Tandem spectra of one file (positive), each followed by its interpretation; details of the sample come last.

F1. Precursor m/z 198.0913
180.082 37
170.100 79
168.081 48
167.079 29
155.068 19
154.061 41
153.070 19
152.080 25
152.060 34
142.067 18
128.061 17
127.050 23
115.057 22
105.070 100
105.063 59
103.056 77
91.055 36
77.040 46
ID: C13H12NO+; most likely C13H11NO as [M+H]+. No structure assigned. Retention 1154 s.

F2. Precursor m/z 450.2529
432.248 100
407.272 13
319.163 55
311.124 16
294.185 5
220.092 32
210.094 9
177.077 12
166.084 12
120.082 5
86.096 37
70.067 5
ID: Fragments with one fitting formula: 120.082 C8H10N+, 86.096 C5H12N+. Retention 1163 s.

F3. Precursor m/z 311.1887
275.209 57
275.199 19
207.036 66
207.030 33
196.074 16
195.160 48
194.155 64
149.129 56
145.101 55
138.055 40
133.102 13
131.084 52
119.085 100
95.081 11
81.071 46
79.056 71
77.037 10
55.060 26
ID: Fragments with one fitting formula: 145.101 C11H13+, 133.102 C10H13+, 81.071 C6H9+, 79.056 C6H7+. Retention 1131 s.

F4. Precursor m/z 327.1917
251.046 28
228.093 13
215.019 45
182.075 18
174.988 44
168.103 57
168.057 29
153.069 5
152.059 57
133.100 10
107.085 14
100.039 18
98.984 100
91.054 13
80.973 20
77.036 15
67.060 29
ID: Tentative composition C16H27N2O5+. The call may need more than this one scan. Retention 1140 s.

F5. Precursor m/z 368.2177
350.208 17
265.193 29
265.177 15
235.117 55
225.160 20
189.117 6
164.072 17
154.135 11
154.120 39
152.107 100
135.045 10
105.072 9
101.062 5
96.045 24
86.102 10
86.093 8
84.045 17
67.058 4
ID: Precursor loses H2O to 350.208. Fragments with one fitting formula: 84.045 C4H6NO+. Retention 1147 s.

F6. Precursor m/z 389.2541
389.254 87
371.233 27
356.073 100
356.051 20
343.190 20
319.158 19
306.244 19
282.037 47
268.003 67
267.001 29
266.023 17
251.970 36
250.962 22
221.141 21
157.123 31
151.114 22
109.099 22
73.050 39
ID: Fragments with one fitting formula: 157.123 C9H17O2+. Retention 1141 s.

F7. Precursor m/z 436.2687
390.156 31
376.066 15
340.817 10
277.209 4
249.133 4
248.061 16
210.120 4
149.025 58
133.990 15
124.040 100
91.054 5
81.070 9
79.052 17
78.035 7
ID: Fragments with one fitting formula: 124.040 C6H6NO2+, 81.070 C6H9+, 78.035 C5H4N+. Retention 1157 s.

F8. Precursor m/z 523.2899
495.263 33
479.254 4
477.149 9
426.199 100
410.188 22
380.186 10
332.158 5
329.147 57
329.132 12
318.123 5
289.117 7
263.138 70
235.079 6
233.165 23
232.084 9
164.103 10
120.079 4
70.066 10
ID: Precursor loses C2H4 to 495.263. Fragments with one fitting formula: 70.066 C4H8N+. Retention 1151 s.

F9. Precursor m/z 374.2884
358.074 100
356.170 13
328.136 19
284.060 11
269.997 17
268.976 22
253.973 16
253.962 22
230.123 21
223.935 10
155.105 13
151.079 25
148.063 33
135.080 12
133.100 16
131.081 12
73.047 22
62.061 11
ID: Fragments with one fitting formula: 62.061 C2H8NO+. Retention 1162 s.

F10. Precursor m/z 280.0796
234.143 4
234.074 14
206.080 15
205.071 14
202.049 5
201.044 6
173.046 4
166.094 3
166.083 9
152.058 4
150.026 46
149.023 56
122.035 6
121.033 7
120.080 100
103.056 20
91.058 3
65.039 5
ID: Precursor loses CH2O2 to 234.074, C2H2O3 to 206.080. Fragments with one fitting formula: 120.080 C8H10N+, 65.039 C5H5+. Retention 1133 s.

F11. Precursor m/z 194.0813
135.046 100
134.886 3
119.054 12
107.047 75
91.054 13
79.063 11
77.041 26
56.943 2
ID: Tentative composition C10H12NO3+. The call may need more than this one scan. Some main peaks are unassigned, so the spectrum may be mixed. Retention 1161 s.

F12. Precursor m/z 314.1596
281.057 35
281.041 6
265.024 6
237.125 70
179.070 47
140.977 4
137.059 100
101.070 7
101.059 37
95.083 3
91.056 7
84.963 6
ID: Tentative composition C15H24NO6+. Retention 1132 s.
Peak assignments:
- 101.059 = C5H9O2+
- 137.059 = C8H9O2+
- 179.070 = C10H11O3+

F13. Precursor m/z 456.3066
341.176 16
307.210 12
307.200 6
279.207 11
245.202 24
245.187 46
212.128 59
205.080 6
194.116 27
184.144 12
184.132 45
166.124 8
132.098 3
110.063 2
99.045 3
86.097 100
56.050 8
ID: Fragments with one fitting formula: 86.097 C5H12N+, 56.050 C3H6N+. Retention 1161 s.

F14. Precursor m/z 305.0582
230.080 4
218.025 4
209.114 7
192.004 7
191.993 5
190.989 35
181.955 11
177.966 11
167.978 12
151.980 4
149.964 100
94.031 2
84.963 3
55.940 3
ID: Likely inorganic or metal-containing ion. Retention 1155 s.

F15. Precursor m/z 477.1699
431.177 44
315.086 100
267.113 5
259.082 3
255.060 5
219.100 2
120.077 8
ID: Tentative formulas, best first: C19H29N2O12+ (score 0.15, explains 96%). Retention 1134 s.

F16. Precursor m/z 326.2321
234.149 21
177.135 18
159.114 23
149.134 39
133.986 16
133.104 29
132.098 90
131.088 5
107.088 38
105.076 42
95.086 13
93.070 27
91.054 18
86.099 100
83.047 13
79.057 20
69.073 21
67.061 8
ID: Fragments with one fitting formula: 95.086 C7H11+, 93.070 C7H9+, 91.054 C7H7+. Retention 1156 s.

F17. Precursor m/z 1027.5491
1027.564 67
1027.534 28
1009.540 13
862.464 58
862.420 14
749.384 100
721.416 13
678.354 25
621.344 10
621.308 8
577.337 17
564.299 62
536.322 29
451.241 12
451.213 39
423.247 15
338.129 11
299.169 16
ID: Tentative composition C54H75N8O12+. Retention 1133 s.
Peak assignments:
- 1009.540 = C54H73N8O11+ (H2O lost)

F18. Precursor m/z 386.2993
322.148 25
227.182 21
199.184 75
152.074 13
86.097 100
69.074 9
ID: Tentative composition C20H40N3O4+. Retention 1134 s.

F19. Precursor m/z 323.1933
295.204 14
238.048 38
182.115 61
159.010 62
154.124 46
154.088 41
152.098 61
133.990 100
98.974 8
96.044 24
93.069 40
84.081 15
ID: Fragments with one fitting formula: 154.124 C9H16NO+, 84.081 C5H10N+. Retention 1151 s.

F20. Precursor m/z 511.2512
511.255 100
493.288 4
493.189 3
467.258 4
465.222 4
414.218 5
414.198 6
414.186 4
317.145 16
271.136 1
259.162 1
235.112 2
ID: C25H36N4NaO6+; most likely C25H36N4O6 as [M+Na]+. No structure assigned. This ion alone may not settle the call. Retention 1147 s.
Peak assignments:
- 235.112 = C17H15O+
- 259.162 = C10H24N2NaO4+
- 271.136 = C9H20N4NaO4+
- 414.186 = C21H29NNaO6+ (C4H7N3 lost)
- 414.198 = C20H29N3NaO5+ (C5H7NO lost)
- 511.255 = C25H36N4NaO6+ (precursor)

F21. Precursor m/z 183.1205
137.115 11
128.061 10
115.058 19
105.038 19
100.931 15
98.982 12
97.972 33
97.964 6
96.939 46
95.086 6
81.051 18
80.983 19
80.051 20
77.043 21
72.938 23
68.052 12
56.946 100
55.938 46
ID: Precursor loses CH2O2 to 137.115, C5H8 to 115.058. Fragments with one fitting formula: 95.086 C7H11+. Retention 1163 s.

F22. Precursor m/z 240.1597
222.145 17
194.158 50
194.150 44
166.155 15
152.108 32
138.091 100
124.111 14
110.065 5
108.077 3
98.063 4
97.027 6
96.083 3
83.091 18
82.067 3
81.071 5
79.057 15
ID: Tentative composition C13H22NO3+. This scan alone may not settle the call. Retention 1155 s.

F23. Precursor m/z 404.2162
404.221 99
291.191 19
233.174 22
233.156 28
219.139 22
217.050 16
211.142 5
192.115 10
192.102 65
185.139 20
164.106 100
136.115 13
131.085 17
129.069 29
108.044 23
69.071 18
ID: Fragments with one fitting formula: 131.085 C10H11+, 69.071 C5H9+. Retention 1138 s.

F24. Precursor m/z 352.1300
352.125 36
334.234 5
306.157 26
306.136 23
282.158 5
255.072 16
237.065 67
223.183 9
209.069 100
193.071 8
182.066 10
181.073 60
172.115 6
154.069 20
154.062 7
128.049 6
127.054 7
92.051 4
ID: Fragments with one fitting formula: 128.049 C9H6N+, 127.054 C10H7+. Retention 1153 s.

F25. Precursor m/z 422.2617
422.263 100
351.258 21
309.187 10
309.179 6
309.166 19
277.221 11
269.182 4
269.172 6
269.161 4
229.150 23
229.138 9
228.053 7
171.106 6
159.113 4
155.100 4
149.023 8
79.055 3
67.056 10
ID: Fragments with one fitting formula: 79.055 C6H7+, 67.056 C5H7+. Retention 1157 s.

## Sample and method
Source given for the study: vinegar
Instrument: Agilent 5977B,  TripleTOF5600
Material: commercial vinegar
Dataset: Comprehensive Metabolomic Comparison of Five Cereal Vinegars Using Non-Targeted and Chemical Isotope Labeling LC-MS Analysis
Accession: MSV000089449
